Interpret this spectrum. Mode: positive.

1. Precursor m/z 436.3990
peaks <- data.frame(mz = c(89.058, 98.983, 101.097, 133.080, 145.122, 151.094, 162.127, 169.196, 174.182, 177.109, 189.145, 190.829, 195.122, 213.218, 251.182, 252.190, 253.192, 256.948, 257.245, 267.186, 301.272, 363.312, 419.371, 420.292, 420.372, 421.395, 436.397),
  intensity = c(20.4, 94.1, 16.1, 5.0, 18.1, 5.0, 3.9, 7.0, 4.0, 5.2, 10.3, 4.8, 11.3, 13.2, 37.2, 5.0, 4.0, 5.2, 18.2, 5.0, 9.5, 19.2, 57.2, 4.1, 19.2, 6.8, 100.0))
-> Best ion formula, uncertain: C24H54NO5+. This scan alone may not settle the call. RT = 8.1 min

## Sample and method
Organism: Homo sapiens
Mass spectrometer: maXis
Study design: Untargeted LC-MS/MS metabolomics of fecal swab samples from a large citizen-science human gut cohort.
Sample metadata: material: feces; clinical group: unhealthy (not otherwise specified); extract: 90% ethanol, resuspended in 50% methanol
Project: AmericanGut3K dataset
